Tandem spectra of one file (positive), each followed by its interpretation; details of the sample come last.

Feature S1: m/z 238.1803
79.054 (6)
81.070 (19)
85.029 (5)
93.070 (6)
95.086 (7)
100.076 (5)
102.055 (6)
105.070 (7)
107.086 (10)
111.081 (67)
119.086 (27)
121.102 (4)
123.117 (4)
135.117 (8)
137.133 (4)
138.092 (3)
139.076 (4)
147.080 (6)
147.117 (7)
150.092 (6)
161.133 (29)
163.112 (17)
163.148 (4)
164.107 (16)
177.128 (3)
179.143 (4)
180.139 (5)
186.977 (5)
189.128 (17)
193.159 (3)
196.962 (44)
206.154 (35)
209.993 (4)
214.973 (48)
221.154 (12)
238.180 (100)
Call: By mass alone: 164.107 C10H14NO+, 163.148 C12H19+, 163.112 C11H15O+, 161.133 C12H17+, 150.092 C9H12NO+, 147.117 C11H15+, 137.133 C10H17+, 135.117 C10H15+, 123.117 C9H15+, 121.102 C9H13+, 119.086 C9H11+, 111.081 C7H11O+, 107.086 C8H11+, 105.070 C8H9+, 102.055 C4H8NO2+, 100.076 C5H10NO+, 95.086 C7H11+, 93.070 C7H9+, 85.029 C4H5O2+, 81.070 C6H9+, 79.054 C6H7+. It comes off at 8.5 min.

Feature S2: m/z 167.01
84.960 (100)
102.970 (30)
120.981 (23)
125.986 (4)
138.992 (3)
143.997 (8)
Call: Likely calcium adduct ion: CaC3H8N2O2Na+. Confidence 0.86. It comes off at 8.5 min.

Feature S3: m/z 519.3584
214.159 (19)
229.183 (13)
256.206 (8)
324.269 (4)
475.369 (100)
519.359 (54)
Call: Not annotated. It comes off at 8.7 min.

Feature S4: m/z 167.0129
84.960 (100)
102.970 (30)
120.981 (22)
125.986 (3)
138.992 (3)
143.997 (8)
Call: Likely inorganic or metal-containing ion. Confidence 0.80. It comes off at 8.8 min.

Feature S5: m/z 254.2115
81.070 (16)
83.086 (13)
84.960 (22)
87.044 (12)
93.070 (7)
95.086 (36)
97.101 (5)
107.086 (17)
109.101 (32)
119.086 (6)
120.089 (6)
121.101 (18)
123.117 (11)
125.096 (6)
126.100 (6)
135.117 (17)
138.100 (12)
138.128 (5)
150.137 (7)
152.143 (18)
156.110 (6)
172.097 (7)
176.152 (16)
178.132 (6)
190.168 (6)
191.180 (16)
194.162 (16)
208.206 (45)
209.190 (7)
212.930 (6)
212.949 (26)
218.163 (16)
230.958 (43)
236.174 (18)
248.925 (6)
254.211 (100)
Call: By mass alone: 152.143 C10H18N+, 138.128 C9H16N+, 135.117 C10H15+, 125.096 C8H13O+, 123.117 C9H15+, 121.101 C9H13+, 109.101 C8H13+, 107.086 C8H11+, 97.101 C7H13+, 95.086 C7H11+, 93.070 C7H9+, 87.044 C4H7O2+, 83.086 C6H11+, 81.070 C6H9+. It comes off at 8.8 min.

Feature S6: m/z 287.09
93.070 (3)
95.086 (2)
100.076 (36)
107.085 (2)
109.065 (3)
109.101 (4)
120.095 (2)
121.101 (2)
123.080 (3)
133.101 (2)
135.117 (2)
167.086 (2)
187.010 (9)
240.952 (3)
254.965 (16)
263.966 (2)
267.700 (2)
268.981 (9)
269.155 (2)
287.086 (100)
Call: By mass alone: 135.117 C10H15+, 133.101 C10H13+, 123.080 C8H11O+, 121.101 C9H13+, 109.101 C8H13+, 109.065 C7H9O+, 107.085 C8H11+, 100.076 C5H10NO+, 95.086 C7H11+, 93.070 C7H9+. It comes off at 8.8 min.

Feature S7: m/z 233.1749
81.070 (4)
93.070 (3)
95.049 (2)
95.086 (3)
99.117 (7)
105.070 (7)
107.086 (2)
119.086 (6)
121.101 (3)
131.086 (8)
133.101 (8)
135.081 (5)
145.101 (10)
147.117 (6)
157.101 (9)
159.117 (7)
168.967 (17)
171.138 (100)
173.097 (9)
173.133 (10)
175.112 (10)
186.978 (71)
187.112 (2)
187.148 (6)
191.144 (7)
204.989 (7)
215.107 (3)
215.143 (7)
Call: By mass alone: 171.138 C10H19O2+, 99.117 C7H15+. It comes off at 8.6 min.

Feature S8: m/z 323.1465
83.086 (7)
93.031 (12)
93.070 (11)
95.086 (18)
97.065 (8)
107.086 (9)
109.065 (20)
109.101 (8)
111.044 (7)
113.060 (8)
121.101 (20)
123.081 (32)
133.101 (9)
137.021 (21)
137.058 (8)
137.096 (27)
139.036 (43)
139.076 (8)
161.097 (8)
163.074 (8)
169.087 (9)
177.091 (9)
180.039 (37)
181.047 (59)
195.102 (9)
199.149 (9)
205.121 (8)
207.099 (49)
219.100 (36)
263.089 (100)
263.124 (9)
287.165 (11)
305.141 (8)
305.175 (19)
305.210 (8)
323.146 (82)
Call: By mass alone: 139.076 C8H11O2+, 137.096 C9H13O+, 133.101 C10H13+, 123.081 C8H11O+, 121.101 C9H13+, 111.044 C6H7O2+, 109.101 C8H13+, 109.065 C7H9O+, 107.086 C8H11+, 97.065 C6H9O+, 95.086 C7H11+, 93.070 C7H9+, 83.086 C6H11+. It comes off at 8.6 min.

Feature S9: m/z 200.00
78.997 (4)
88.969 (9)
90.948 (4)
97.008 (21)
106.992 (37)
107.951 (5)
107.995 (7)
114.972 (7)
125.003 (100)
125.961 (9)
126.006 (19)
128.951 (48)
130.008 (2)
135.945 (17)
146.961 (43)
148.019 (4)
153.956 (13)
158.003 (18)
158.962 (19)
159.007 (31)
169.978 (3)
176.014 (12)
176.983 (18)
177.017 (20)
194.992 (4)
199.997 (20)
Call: Likely inorganic or metal-containing ion. Confidence 0.80. It comes off at 8.9 min.

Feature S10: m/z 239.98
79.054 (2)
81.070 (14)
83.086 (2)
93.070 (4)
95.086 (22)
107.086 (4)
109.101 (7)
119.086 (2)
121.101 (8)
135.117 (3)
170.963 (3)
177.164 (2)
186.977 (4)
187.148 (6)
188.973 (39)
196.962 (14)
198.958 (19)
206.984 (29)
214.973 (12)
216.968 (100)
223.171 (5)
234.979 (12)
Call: Likely inorganic or metal-containing ion. Confidence 0.80. It comes off at 8.5 min.

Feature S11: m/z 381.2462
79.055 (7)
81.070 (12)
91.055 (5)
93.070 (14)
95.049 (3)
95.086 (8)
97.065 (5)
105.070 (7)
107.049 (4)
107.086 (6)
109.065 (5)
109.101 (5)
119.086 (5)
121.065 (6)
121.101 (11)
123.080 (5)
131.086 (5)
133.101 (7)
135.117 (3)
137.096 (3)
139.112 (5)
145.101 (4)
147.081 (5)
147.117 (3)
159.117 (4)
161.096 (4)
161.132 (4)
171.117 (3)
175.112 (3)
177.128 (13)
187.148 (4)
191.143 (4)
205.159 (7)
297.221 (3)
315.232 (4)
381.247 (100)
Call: By mass alone: 171.117 C13H15+, 161.132 C12H17+, 159.117 C12H15+, 147.117 C11H15+, 145.101 C11H13+, 139.112 C9H15O+, 135.117 C10H15+, 133.101 C10H13+, 131.086 C10H11+, 121.101 C9H13+, 121.065 C8H9O+, 119.086 C9H11+, 109.101 C8H13+, 107.086 C8H11+, 107.049 C7H7O+, 105.070 C8H9+, 97.065 C6H9O+, 95.086 C7H11+, 95.049 C6H7O+, 93.070 C7H9+, 91.055 C7H7+, 81.070 C6H9+, 79.055 C6H7+. Possible markers: 91.055 (benzyl or tropylium). It comes off at 8.6 min.

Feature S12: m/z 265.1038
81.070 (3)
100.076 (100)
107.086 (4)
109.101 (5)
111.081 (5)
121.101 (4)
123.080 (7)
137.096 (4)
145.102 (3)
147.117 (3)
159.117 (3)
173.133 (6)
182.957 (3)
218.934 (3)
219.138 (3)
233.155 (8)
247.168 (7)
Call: By mass alone: 100.076 C5H10NO+. It comes off at 8.8 min.

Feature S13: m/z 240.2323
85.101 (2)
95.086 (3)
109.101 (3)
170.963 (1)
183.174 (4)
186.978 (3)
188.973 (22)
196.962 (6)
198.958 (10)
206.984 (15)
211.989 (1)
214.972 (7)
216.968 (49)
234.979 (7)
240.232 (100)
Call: By mass alone: 109.101 C8H13+, 95.086 C7H11+. It comes off at 8.5 min.

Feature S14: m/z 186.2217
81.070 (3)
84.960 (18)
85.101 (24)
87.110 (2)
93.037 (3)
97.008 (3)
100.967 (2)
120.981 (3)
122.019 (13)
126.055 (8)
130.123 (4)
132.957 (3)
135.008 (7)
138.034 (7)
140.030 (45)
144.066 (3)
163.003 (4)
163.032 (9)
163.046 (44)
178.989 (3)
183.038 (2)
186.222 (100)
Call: By mass alone: 85.101 C6H13+. It comes off at 8.9 min.

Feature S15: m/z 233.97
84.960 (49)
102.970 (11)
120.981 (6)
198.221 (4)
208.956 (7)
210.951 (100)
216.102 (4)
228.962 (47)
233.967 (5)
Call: Likely inorganic or metal-containing ion. Confidence 0.80. It comes off at 8.9 min.

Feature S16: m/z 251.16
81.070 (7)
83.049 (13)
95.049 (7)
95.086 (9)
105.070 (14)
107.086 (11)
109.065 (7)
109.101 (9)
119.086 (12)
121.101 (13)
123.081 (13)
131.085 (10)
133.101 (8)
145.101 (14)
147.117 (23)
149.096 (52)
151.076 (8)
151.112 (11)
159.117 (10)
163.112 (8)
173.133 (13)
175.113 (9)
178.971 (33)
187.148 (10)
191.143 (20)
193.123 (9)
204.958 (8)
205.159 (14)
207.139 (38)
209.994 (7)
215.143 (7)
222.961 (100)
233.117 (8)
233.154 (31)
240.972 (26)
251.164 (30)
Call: By mass alone: 173.133 C13H17+, 159.117 C12H15+, 109.101 C8H13+, 95.086 C7H11+, 81.070 C6H9+. It comes off at 8.8 min.

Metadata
Instrument: Q-Exactive
Study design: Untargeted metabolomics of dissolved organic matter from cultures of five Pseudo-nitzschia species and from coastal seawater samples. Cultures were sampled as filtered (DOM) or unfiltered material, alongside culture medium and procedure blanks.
Extract: filtered (DOM)
Run type: medium control
Material: culture dissolved organic matter
Project: Pseudonitzschia Metabolomes
Accession: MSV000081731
